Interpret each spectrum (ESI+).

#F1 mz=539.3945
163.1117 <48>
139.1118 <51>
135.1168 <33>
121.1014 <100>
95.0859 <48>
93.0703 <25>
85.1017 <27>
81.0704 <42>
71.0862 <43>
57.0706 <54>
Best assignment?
Small ions: 163.1117 C11H15O+, 139.1118 C9H15O+, 95.0859 C7H11+, 93.0703 C7H9+, 85.1017 C6H13+, 81.0704 C6H9+, 71.0862 C5H11+. Retention 6.5 min.

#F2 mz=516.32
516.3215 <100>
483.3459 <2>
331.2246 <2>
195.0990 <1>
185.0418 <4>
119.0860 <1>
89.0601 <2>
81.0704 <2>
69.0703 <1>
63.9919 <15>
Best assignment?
Small ions: 119.0860 C9H11+, 89.0601 C4H9O2+, 81.0704 C6H9+, 69.0703 C5H9+. Retention 6.5 min.

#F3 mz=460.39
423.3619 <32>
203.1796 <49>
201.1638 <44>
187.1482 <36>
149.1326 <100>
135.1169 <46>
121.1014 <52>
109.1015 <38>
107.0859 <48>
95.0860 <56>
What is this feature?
Small ions: 149.1326 C11H17+, 109.1015 C8H13+, 107.0859 C8H11+, 95.0860 C7H11+. Retention 6.5 min.

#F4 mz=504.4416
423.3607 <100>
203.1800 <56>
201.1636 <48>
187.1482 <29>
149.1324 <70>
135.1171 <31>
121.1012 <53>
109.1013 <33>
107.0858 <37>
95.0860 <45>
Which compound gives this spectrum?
Small ions: 149.1324 C11H17+, 109.1013 C8H13+, 107.0858 C8H11+, 95.0860 C7H11+. Retention 6.5 min.

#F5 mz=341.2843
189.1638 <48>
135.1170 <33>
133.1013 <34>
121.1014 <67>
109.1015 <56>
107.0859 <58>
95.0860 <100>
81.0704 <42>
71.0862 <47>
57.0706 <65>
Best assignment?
Small ions: 109.1015 C8H13+, 107.0859 C8H11+, 95.0860 C7H11+, 81.0704 C6H9+, 71.0862 C5H11+. Retention 6.6 min.

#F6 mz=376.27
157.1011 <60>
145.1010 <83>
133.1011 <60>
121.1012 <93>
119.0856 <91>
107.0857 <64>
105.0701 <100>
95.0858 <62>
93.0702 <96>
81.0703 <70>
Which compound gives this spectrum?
Tentative composition C27H35O+. What was isolated is the M+1 isotope of that ion. (p = 0.64). Retention 6.6 min.

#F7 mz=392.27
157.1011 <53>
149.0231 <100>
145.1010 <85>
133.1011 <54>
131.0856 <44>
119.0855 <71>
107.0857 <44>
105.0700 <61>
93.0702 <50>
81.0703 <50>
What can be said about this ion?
Small ions: 157.1011 C12H13+, 145.1010 C11H13+, 131.0856 C10H11+, 119.0855 C9H11+, 107.0857 C8H11+, 105.0700 C8H9+, 93.0702 C7H9+, 81.0703 C6H9+. Retention 6.6 min.

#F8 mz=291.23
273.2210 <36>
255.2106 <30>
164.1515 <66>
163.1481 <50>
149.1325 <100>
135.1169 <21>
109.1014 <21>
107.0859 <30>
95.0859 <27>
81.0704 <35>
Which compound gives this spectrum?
Small ions: 163.1481 C12H19+, 149.1325 C11H17+, 109.1014 C8H13+, 95.0859 C7H11+, 81.0704 C6H9+. Retention 6.6 min.

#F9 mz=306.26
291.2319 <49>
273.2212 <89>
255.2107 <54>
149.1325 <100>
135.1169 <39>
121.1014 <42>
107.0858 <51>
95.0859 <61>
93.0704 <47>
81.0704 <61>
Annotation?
Small ions: 95.0859 C7H11+, 93.0704 C7H9+, 81.0704 C6H9+. Retention 6.6 min.

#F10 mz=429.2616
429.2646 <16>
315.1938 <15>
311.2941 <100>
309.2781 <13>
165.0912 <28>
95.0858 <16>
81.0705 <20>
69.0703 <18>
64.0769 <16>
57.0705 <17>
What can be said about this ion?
Small ions: 95.0858 C7H11+, 81.0705 C6H9+, 69.0703 C5H9+, 57.0705 C4H9+. Retention 6.7 min.

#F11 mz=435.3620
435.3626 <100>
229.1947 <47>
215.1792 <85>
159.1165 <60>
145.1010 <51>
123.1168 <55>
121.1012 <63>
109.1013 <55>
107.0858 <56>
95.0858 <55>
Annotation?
Small ions: 159.1165 C12H15+, 145.1010 C11H13+, 123.1168 C9H15+, 109.1013 C8H13+, 107.0858 C8H11+, 95.0858 C7H11+. Retention 6.7 min.

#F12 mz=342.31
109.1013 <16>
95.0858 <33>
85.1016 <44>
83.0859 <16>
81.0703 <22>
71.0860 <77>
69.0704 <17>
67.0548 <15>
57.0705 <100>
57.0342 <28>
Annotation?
Small ions: 109.1013 C8H13+, 95.0858 C7H11+, 85.1016 C6H13+, 83.0859 C6H11+, 81.0703 C6H9+, 71.0860 C5H11+, 69.0704 C5H9+, 67.0548 C5H7+, 57.0705 C4H9+, 57.0342 C3H5O+. Retention 6.7 min.

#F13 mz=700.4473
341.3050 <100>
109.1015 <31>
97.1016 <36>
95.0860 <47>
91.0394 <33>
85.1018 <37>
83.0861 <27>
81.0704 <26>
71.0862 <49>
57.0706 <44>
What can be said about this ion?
Small ions: 109.1015 C8H13+, 97.1016 C7H13+, 95.0860 C7H11+, 91.0394 C3H7O3+, 85.1018 C6H13+, 83.0861 C6H11+, 81.0704 C6H9+, 71.0862 C5H11+. Retention 6.7 min.

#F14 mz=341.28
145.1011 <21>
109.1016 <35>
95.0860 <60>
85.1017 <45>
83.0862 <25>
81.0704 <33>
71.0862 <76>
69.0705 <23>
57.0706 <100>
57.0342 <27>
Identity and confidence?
Small ions: 109.1016 C8H13+, 95.0860 C7H11+, 85.1017 C6H13+, 83.0862 C6H11+, 81.0704 C6H9+, 71.0862 C5H11+, 69.0705 C5H9+. Retention 6.8 min.

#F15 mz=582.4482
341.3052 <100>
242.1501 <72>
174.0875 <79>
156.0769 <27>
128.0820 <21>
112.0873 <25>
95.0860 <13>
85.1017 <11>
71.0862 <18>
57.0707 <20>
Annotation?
Small ions: 174.0875 C6H12N3O3+, 156.0769 C6H10N3O2+, 128.0820 C5H10N3O+, 112.0873 C5H10N3+, 95.0860 C7H11+, 85.1017 C6H13+, 71.0862 C5H11+. Retention 6.8 min.

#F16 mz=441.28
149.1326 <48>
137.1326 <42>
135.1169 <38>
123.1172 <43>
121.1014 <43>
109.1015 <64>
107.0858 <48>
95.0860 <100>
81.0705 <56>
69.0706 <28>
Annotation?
Small ions: 149.1326 C11H17+, 137.1326 C10H17+, 123.1172 C9H15+, 109.1015 C8H13+, 107.0858 C8H11+, 95.0860 C7H11+, 81.0705 C6H9+, 69.0706 C5H9+. Retention 6.8 min.

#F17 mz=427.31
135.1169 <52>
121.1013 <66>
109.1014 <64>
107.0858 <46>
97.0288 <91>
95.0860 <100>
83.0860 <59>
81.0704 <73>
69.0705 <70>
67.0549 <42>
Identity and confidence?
Small ions: 109.1014 C8H13+, 107.0858 C8H11+, 97.0288 C5H5O2+, 95.0860 C7H11+, 83.0860 C6H11+, 81.0704 C6H9+, 69.0705 C5H9+, 67.0549 C5H7+. Retention 6.8 min.

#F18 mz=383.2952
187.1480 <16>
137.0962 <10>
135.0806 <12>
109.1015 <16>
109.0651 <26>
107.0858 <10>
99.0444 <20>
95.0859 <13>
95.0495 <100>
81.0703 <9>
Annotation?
Small ions: 137.0962 C9H13O+, 135.0806 C9H11O+, 109.1015 C8H13+, 109.0651 C7H9O+, 107.0858 C8H11+, 99.0444 C5H7O2+, 95.0859 C7H11+, 95.0495 C6H7O+, 81.0703 C6H9+. Retention 6.9 min.

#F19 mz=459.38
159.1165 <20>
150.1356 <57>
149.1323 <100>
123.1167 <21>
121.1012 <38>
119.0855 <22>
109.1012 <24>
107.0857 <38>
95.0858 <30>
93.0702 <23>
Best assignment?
Small ions: 149.1323 C11H17+, 123.1167 C9H15+, 119.0855 C9H11+, 109.1012 C8H13+, 107.0857 C8H11+, 95.0858 C7H11+, 93.0702 C7H9+. Retention 6.9 min.

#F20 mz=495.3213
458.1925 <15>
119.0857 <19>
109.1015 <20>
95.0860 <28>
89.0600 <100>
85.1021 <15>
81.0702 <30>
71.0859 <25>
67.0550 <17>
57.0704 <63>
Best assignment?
Small ions: 119.0857 C9H11+, 109.1015 C8H13+, 95.0860 C7H11+, 89.0600 C4H9O2+, 81.0702 C6H9+, 71.0859 C5H11+, 57.0704 C4H9+. Retention 6.9 min.

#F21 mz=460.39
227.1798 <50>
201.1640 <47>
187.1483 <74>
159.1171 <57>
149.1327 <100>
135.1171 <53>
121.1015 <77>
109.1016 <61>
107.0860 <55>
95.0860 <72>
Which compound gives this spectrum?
Small ions: 159.1171 C12H15+, 149.1327 C11H17+, 109.1016 C8H13+, 107.0860 C8H11+, 95.0860 C7H11+. Retention 6.9 min.

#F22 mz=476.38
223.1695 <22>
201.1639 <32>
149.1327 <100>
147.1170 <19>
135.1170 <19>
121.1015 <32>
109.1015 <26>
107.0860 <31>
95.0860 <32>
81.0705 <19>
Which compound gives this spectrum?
Tentative composition C30H51O4+. What was isolated is the M+1 isotope of that ion. (p = 0.54). Retention 6.9 min.

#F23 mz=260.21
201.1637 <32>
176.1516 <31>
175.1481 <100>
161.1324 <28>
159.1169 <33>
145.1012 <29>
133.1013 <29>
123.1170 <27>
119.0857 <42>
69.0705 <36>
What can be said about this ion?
Tentative composition C18H27O+. What was isolated is the M+1 isotope of that ion. (p = 0.75). Retention 7.0 min.

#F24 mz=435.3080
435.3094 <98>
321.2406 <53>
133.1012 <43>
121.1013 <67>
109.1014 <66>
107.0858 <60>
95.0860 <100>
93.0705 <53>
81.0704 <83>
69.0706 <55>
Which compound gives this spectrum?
Small ions: 109.1014 C8H13+, 107.0858 C8H11+, 95.0860 C7H11+, 93.0705 C7H9+, 81.0704 C6H9+, 69.0706 C5H9+. Retention 7.0 min.

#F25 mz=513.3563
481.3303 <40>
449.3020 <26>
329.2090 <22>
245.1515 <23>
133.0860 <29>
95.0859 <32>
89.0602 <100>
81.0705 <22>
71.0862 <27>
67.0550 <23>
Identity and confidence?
Small ions: 95.0859 C7H11+, 89.0602 C4H9O2+, 81.0705 C6H9+, 71.0862 C5H11+, 67.0550 C5H7+. Retention 7.1 min.

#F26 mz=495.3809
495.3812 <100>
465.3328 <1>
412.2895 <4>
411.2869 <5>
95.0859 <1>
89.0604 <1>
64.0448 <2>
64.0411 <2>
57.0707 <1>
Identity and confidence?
Small ions: 95.0859 C7H11+, 89.0604 C4H9O2+. Retention 7.1 min.

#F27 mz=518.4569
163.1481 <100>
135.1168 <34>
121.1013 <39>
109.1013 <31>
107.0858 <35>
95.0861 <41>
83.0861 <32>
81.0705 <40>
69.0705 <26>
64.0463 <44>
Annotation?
Small ions: 163.1481 C12H19+, 109.1013 C8H13+, 107.0858 C8H11+, 95.0861 C7H11+, 83.0861 C6H11+, 81.0705 C6H9+, 69.0705 C5H9+. Retention 7.1 min.

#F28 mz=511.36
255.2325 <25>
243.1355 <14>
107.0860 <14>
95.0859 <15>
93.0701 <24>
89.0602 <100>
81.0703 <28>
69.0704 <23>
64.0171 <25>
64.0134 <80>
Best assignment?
Small ions: 107.0860 C8H11+, 95.0859 C7H11+, 93.0701 C7H9+, 89.0602 C4H9O2+, 81.0703 C6H9+, 69.0704 C5H9+. Retention 7.1 min.

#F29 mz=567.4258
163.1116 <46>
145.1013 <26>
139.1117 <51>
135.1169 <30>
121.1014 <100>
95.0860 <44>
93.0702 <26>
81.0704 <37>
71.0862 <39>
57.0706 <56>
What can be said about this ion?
Small ions: 163.1116 C11H15O+, 145.1013 C11H13+, 139.1117 C9H15O+, 95.0860 C7H11+, 93.0702 C7H9+, 81.0704 C6H9+, 71.0862 C5H11+. Retention 7.2 min.

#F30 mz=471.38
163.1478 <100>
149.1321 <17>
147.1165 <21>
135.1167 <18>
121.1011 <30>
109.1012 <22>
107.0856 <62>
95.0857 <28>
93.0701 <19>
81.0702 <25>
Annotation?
Small ions: 147.1165 C11H15+, 109.1012 C8H13+, 107.0856 C8H11+, 95.0857 C7H11+, 93.0701 C7H9+, 81.0702 C6H9+. Retention 7.2 min.

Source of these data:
Species: Euphorbiaceae
Acquired on: Q-Exactive Plus
Preparation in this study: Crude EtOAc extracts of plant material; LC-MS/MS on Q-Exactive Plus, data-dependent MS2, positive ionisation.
Material: plant crude extract
Setting: New Caledonia
Method: Q-Exactive Plus, ddMS2, positive mode
Extract: ethyl acetate
Data set: New Caledonian Euphorbiaceae part2
Repository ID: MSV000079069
